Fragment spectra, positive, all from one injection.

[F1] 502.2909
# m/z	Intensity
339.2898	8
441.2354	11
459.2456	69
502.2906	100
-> Tentative composition C23H46NNaO7P+. This scan alone may not settle the call. Retention 107 s.

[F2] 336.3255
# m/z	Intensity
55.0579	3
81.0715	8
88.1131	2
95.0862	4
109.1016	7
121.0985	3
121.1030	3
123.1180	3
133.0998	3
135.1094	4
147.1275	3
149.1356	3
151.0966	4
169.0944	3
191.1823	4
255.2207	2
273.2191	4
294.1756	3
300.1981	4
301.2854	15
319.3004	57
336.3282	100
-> Tentative composition C22H42NO+. (p = 0.81). Retention 116 s.
Annotated peaks: m/z 88.1131 C5H14N+; m/z 95.0862 C7H11+; m/z 109.1016 C8H13+; m/z 123.1180 C9H15+; m/z 319.3004 C22H39O+ (NH3 lost); m/z 336.3282 precursor

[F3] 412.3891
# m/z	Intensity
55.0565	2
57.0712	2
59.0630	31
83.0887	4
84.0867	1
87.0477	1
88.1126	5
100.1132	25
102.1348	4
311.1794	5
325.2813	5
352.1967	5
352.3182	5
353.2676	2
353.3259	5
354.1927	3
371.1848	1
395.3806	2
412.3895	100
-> Small ions: 100.1132 C6H14N+, 88.1126 C5H14N+. Retention 119 s.

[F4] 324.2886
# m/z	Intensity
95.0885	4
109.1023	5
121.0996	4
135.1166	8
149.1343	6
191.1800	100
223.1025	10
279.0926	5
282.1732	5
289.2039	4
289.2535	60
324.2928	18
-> C20H38NO2+; most likely C20H34O2 as [M+NH4]+. No structure assigned. (p = 0.86). Retention 121 s.
Annotated peaks: m/z 109.1023 C8H13+; m/z 135.1166 C10H15+ (C10H23NO2 lost); m/z 191.1800 C14H23+ (C6H15NO2 lost); m/z 289.2535 C20H33O+ (H2O + NH3 lost); m/z 324.2928 precursor

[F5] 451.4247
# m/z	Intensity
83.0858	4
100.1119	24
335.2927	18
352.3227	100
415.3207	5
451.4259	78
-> Tentative formulas, best first: C28H55N2O2+, score 0.81. Top candidate: [M+H]+ of C28H54N2O2. If C28H55N2O2+: main product ions: 352.3227 C22H42NO2+, 335.2927 C22H39O2+, 100.1119 C6H14N+, 83.0858 C6H11+. Retention 122 s.

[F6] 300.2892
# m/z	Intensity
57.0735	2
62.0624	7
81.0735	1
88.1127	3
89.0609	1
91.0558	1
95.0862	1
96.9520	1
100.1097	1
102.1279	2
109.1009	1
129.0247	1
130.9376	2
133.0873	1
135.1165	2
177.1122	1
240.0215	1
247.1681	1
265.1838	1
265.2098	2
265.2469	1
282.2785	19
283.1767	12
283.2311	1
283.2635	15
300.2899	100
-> Tentatively Palmitoylethanolamide, CCCCCCCCCCCCCCCC(=O)NCCO or a related isomer (C18H37NO2, [M+H]+). (p = 0.54). Retention 139 s.
Annotated peaks: m/z 88.1127 C5H14N+; m/z 95.0862 C7H11+; m/z 102.1279 C6H16N+ (C12H22O2 lost); m/z 109.1009 C8H13+ (C10H25NO2 lost); m/z 135.1165 C10H15+ (C8H23NO2 lost); m/z 282.2785 C18H36NO+ (H2O lost); m/z 283.2635 C18H35O2+ (NH3 lost); m/z 300.2899 precursor
Ranked candidates for C18H37NO2 [M+H]+: Palmitoylethanolamide, CCCCCCCCCCCCCCCC(=O)NCCO (54%); other (46%)

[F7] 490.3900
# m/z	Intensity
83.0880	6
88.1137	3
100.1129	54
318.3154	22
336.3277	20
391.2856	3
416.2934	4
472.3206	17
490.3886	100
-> Tentative formulas, best first: C30H52NO4+, score 0.41. Small ions: 100.1129 C6H14N+. Retention 140 s.

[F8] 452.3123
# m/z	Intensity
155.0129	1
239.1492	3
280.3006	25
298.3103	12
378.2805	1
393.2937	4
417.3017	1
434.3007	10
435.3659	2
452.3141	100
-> A weak lead: LPE O-17:1, C22H46NO6P, [M+H]+. (p = 0.62). Retention 142 s.
Annotated peaks: m/z 280.3006 C19H38N+ (C3H9O6P lost); m/z 298.3103 C19H40NO+ (C3H7O5P lost); m/z 434.3007 C22H45NO5P+ (H2O lost); m/z 452.3141 precursor

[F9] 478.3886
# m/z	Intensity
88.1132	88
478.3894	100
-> Tentative composition C29H52NO4+. (p = 0.84). Retention 143 s.
Annotated peaks: m/z 88.1132 C5H14N+; m/z 478.3894 precursor

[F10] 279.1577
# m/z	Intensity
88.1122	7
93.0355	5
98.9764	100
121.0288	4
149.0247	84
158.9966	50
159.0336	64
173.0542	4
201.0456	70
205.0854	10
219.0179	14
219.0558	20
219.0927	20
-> Tentative composition C16H23O4+. May be an in-source fragment. Much of the strong signal is not assigned to this ion. Retention 144 s.

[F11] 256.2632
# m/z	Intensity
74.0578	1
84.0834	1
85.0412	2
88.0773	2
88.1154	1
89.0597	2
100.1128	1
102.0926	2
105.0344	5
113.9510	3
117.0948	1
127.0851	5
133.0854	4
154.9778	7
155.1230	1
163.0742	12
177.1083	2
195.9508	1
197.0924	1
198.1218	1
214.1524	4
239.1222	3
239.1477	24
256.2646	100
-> Tentative composition C16H34NO+. Retention 149 s.

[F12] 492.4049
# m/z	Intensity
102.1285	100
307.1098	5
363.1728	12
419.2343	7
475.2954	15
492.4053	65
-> Tentative composition C28H55NNaO4+. Another ion of the same compound would help confirm this. (p = 0.62). Retention 154 s.
Annotated peaks: m/z 102.1285 C6H16N+; m/z 492.4053 precursor

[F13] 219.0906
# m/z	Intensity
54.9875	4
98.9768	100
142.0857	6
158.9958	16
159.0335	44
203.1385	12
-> Likely metal adduct ion. (p = 0.71). Retention 154 s.

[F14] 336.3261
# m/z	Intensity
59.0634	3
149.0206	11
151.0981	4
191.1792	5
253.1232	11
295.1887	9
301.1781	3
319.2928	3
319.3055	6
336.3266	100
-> Tentative composition C22H42NO+. This scan alone may not settle the call. Retention 155 s.

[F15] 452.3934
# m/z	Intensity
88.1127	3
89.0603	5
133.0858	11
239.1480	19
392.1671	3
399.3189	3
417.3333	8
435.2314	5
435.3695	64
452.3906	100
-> Losses from the precursor: NH3 to 435.3695. Small ions: 89.0603 C4H9O2+. Retention 156 s.

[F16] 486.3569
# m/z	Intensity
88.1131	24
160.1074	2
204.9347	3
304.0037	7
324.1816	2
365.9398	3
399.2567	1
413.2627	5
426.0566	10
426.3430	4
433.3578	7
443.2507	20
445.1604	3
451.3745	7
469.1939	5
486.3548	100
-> Small ions: 160.1074 C6H14N3O2+, 88.1131 C5H14N+. Retention 158 s.

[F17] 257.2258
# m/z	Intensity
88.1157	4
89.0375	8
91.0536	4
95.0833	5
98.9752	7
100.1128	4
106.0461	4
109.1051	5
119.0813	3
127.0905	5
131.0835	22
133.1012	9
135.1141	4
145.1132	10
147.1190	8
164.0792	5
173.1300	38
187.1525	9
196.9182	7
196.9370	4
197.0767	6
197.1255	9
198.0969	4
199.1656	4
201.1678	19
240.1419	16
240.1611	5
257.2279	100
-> Small ions: 133.1012 C10H13+. Retention 160 s.

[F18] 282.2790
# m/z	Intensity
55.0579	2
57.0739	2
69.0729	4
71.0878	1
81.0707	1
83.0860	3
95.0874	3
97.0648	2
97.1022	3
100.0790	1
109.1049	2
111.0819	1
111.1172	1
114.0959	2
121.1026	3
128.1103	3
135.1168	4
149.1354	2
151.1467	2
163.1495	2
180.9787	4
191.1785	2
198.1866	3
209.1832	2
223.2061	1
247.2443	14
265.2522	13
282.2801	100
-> Ion formula C18H36NO+; adduct and structure open. Retention 160 s.

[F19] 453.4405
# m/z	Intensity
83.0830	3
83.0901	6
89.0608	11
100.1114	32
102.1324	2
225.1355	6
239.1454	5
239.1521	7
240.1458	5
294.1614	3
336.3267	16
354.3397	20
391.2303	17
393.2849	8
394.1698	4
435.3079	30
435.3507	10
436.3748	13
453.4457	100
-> Small ions: 100.1114 C6H14N+, 89.0608 C4H9O2+. Retention 161 s.

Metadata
Organism or sample type: Mus musculus
Enos background: +/+
Genotype: db/db
Health: diabetic
Material: sciatic nerve
Data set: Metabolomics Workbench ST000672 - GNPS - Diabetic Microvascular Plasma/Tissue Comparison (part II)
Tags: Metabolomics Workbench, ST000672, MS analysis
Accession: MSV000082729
